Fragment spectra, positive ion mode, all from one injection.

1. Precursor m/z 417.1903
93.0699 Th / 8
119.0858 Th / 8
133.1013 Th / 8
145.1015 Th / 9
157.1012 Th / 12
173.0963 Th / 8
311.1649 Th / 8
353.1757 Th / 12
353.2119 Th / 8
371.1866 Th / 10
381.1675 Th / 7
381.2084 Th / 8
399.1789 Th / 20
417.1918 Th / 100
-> Assigned ions: 371.1866 C22H27O5+, 353.1757 C22H25O4+, 157.1012 C12H13+, 145.1015 C11H13+. Tentative composition C23H29O7+. Elutes at 452 s.

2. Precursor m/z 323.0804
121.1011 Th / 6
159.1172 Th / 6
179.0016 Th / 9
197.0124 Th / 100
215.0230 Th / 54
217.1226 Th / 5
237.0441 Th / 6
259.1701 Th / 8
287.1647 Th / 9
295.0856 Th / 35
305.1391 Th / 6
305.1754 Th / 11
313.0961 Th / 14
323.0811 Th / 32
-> Losses from the precursor: CO to 295.0856. By mass alone: 159.1172 C12H15+, 121.1011 C9H13+. Elutes at 453 s.

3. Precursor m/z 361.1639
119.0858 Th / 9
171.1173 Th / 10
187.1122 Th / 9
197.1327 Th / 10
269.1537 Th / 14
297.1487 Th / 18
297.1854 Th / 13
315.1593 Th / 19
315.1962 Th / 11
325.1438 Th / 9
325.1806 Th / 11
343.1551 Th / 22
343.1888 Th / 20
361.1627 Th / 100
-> Losses from the precursor: 2 H2O to 325.1438, CH2O2 to 315.1593, CH2O2 + H2O to 297.1487. By mass alone: 171.1173 C13H15+, 119.0858 C9H11+. Elutes at 456 s.

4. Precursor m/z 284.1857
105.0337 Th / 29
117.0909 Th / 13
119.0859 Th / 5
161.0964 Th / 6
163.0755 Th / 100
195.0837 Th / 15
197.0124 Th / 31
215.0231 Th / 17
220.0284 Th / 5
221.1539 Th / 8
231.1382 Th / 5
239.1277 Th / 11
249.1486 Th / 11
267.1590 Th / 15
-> Main product ions: 267.1590 C15H23O4+, 105.0337 C7H5O+. Likely formula C15H22O4 ([M+NH4]+, ion C15H26NO4+). Much of the strong signal is not assigned to this ion. Elutes at 460 s.

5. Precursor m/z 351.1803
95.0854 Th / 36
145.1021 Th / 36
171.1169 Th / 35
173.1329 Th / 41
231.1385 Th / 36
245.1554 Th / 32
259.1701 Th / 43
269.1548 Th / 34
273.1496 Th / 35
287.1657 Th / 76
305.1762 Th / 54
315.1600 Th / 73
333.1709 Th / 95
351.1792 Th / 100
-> Main product ions: 333.1709 C19H25O5+, 315.1600 C19H23O4+, 259.1701 C17H23O2+, 173.1329 C13H17+, 145.1021 C11H13+, 95.0854 C7H11+. Likely formula C19H26O6 ([M+H]+, ion C19H27O6+). Elutes at 460 s.

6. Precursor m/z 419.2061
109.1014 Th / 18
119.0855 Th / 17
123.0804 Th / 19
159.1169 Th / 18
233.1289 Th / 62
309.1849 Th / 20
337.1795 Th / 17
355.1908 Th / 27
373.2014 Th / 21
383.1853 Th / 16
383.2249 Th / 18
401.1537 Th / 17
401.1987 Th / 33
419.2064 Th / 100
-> Fragments: 373.2014 C22H29O5+, 355.1908 C22H27O4+, 309.1849 C21H25O2+, 159.1169 C12H15+, 123.0804 C8H11O+, 109.1014 C8H13+. Tentative composition C23H31O7+. Elutes at 462 s.

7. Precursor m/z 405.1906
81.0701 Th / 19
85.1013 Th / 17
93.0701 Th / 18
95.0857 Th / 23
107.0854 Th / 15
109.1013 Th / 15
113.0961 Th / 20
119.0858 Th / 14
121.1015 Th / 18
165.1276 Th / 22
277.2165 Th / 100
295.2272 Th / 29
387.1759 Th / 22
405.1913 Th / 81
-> Main product ions: 165.1276 C11H17O+, 113.0961 C7H13O+, 95.0857 C7H11+. Likely formula C22H28O7 ([M+H]+, ion C22H29O7+). Elutes at 462 s.

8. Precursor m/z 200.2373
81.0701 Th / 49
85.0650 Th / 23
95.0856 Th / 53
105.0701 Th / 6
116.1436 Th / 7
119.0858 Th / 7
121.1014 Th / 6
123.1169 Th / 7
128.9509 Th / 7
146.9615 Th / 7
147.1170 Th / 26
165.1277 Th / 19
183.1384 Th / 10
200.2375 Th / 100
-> Tentative composition C13H30N+. Elutes at 463 s.

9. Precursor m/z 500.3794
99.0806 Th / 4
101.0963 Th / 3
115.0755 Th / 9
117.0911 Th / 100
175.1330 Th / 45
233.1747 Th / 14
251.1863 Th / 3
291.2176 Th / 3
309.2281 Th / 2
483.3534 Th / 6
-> [M+NH4]+ of C24H50O9, probably PPG (8), CC(O)COC(C)COC(C)COC(C)COC(C)COC(C)COC(C)COC(C)CO. Elutes at 466 s.
Possible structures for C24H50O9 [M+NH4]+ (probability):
- PPG (8), CC(O)COC(C)COC(C)COC(C)COC(C)COC(C)COC(C)COC(C)CO 0.77
- OCCCOCCCOCCCOCCCOCCCOCCCOCCCOCCCO 0.05
- CC(O)COC(C)COC(C)COC(C)COCC(C)OCC(C)OCC(C)OCC(C)O 0.04
- something else 0.14

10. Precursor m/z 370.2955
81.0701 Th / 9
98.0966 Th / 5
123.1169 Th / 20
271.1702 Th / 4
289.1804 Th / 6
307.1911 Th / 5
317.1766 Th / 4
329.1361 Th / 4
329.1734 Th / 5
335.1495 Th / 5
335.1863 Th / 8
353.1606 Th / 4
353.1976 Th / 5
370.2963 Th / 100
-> Peaks explained: 123.1169 C9H15+, 98.0966 C6H12N+, 81.0701 C6H9+. Ion formula C21H40NO4+; adduct and structure open. Elutes at 466 s.

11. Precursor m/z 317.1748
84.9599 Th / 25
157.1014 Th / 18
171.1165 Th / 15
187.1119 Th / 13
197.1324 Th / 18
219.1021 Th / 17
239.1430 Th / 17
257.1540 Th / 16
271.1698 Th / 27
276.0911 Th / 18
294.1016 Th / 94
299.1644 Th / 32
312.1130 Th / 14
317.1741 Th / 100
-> Main product ions: 299.1644 C19H23O3+, 271.1698 C18H23O2+, 239.1430 C17H19O+, 219.1021 C13H15O3+, 197.1324 C15H17+, 157.1014 C12H13+. Ion formula C19H25O4+; adduct and structure open. Elutes at 469 s.

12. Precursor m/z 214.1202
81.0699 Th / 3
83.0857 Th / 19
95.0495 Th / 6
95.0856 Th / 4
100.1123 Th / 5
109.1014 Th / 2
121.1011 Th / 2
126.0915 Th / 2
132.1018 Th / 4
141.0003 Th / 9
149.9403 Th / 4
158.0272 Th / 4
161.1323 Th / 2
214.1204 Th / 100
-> [M+Na]+ of C12H17NO, probably DEET, CCN(CC)C(=O)c1cccc(C)c1. Another ion of the same compound would help confirm this. Elutes at 470 s.

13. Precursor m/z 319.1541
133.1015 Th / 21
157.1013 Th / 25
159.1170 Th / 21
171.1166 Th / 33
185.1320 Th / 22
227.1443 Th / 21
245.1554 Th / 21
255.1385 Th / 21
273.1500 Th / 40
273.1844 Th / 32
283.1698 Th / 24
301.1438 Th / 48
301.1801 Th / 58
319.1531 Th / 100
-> Assigned ions: 301.1438 C18H21O4+, 171.1166 C13H15+. Ion formula C18H23O5+; adduct and structure open. Elutes at 476 s.

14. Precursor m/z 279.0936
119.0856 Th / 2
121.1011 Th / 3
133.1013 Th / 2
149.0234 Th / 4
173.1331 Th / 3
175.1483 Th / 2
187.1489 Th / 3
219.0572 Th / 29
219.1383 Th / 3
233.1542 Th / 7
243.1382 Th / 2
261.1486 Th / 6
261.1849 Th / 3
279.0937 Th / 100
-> Ion formula C18H16OP+; adduct and structure open. Elutes at 476 s.

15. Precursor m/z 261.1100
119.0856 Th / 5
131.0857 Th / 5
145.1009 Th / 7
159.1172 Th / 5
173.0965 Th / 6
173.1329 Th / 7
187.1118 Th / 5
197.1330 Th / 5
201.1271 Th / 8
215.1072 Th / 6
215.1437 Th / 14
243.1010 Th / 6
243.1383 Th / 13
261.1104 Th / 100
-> Assigned ions: 187.1118 C13H15O+, 173.0965 C12H13O+, 159.1172 C12H15+, 145.1009 C11H13+, 131.0857 C10H11+, 119.0856 C9H11+. Likely formula C13H18O4 ([M+Na]+, ion C13H18NaO4+). Elutes at 477 s.

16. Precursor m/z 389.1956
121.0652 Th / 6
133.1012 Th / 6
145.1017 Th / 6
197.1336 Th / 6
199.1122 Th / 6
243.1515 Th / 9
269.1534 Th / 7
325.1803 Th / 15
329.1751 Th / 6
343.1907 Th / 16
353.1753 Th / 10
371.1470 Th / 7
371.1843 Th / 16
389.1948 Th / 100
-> Likely formula C22H28O6 ([M+H]+, ion C22H29O6+). Elutes at 477 s.
Possible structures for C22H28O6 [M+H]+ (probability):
- Quassin, COC1=CC(C)C2CC3OC(=O)CC4C(C)=C(OC)C(=O)C(C2(C)C1=O)C34C 0.16
- COC1=CC(C)C2CC3OC(=O)C=C4C(C)C5OCOC5C(C43C)C2(C)C1=O 0.11
- CC1(C)OC(=O)C=CC2(C)C1CC(=O)C1(C)C2CCC2(C)COC(=O)C3OC321 (in silico) 0.03
- something else 0.70

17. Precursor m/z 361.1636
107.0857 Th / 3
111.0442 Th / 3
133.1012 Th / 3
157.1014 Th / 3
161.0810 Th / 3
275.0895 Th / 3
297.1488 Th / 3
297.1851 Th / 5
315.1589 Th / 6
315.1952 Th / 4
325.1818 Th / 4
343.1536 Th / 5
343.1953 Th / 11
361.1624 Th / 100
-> Losses from the precursor: H2O to 343.1536, CH2O2 to 315.1589, CH2O2 + H2O to 297.1488. By mass alone: 161.0810 C7H13O4+, 157.1014 C12H13+, 107.0857 C8H11+. Elutes at 479 s.

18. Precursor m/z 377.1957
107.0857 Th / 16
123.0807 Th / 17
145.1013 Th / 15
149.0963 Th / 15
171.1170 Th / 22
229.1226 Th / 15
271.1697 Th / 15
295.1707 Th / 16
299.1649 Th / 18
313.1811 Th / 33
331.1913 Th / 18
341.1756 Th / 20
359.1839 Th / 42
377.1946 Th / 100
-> Peaks explained: 313.1811 C20H25O3+, 171.1170 C13H15+. Likely formula C21H28O6 ([M+H]+, ion C21H29O6+). Elutes at 492 s.

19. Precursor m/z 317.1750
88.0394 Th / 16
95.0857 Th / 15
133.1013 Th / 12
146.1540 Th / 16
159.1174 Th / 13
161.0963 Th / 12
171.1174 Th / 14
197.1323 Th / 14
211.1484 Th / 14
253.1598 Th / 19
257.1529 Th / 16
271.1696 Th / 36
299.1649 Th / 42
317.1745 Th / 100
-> Likely formula C19H24O4 ([M+H]+, ion C19H25O4+). Elutes at 493 s.

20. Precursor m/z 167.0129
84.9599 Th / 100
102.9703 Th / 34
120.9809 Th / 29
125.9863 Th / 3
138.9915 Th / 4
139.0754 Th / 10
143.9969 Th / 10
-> Reads as inorganic or metal-containing ion. Elutes at 494 s.

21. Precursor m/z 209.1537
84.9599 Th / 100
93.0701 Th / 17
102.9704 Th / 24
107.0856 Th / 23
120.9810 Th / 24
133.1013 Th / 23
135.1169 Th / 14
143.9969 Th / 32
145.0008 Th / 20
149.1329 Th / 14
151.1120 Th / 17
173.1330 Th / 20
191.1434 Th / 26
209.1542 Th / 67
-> Ion formula C13H21O2+; adduct and structure open. This scan alone may not settle the call. Elutes at 494 s.

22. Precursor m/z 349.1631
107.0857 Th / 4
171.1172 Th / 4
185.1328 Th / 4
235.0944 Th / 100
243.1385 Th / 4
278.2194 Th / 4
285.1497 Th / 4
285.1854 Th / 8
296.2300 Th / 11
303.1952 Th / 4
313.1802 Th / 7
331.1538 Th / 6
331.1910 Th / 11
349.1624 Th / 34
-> Assigned ions: 243.1385 C16H19O2+, 235.0944 C11H16NaO4+. Tentative composition C17H26NaO6+. Elutes at 496 s.

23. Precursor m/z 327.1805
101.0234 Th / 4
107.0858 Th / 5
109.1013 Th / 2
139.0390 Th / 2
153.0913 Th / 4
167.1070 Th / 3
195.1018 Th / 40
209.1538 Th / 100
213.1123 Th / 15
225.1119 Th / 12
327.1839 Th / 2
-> Assigned ions: 209.1538 C13H21O2+, 195.1018 C11H15O3+. Likely formula C17H26O6 ([M+H]+, ion C17H27O6+). Elutes at 497 s.

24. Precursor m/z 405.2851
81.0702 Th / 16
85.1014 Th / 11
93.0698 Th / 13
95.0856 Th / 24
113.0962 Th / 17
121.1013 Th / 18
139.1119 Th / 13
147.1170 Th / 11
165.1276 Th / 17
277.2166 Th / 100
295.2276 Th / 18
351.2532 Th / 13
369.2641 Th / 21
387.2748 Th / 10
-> Tentatively the lipid MG 18:1;O3 (C21H40O7, [M+H]+). Elutes at 499 s.

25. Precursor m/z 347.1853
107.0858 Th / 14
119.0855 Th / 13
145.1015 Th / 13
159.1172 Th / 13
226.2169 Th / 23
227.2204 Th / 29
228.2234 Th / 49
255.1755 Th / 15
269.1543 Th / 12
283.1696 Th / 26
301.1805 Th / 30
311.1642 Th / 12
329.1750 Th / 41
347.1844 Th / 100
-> Main product ions: 329.1750 C20H25O4+, 301.1805 C19H25O3+, 283.1696 C19H23O2+, 255.1755 C18H23O+, 119.0855 C9H11+, 107.0858 C8H11+. Ion formula C20H27O5+; adduct and structure open. Elutes at 505 s.

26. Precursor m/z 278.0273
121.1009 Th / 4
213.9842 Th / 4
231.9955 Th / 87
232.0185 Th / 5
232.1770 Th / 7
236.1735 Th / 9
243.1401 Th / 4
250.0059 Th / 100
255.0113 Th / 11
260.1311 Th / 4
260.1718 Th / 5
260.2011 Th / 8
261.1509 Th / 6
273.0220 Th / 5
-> Reads as metal adduct ion. Elutes at 505 s.

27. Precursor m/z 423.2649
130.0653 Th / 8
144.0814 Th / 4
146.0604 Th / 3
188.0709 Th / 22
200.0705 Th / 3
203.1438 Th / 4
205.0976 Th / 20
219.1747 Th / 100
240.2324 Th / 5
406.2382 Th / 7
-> Assigned ions: 406.2382 C26H32NO3+, 219.1747 C15H23O+, 205.0976 C11H13N2O2+, 188.0709 C11H10NO2+, 144.0814 C10H10N+, 130.0653 C9H8N+. [M+H]+ of C26H34N2O3, probably CC(C)(C)c1cc(CNC(Cc2c[nH]c3ccccc23)C(=O)O)cc(C(C)(C)C)c1O. Elutes at 506 s.
Possible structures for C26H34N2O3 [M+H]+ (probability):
- CC(C)(C)c1cc(CNC(Cc2c[nH]c3ccccc23)C(=O)O)cc(C(C)(C)C)c1O 0.72
- something else 0.28

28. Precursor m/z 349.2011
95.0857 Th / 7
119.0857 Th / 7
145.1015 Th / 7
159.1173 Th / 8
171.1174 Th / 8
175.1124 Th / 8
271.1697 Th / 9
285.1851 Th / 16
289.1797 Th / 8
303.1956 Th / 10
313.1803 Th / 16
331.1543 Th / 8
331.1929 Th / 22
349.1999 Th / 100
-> Fragments: 313.1803 C20H25O3+, 285.1851 C19H25O2+. Likely formula C20H28O5 ([M+H]+, ion C20H29O5+). Elutes at 509 s.

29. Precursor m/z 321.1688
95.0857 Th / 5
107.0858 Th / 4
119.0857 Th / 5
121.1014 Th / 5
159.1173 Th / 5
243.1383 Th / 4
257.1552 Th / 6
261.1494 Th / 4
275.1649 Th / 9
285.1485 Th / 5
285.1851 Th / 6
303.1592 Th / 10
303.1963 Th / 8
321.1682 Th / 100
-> Fragments: 303.1592 C18H23O4+, 275.1649 C17H23O3+. Likely formula C18H24O5 ([M+H]+, ion C18H25O5+). Elutes at 510 s.

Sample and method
Source given for the study: environmental samples
Instrument: Q Exactive
Preparation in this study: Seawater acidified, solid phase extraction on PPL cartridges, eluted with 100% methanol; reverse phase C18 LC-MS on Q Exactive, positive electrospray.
Extract: solid phase extraction (PPL), methanol
Material: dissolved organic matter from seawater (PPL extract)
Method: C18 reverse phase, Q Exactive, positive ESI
Dataset: Lab ETNP 2017 and 2018
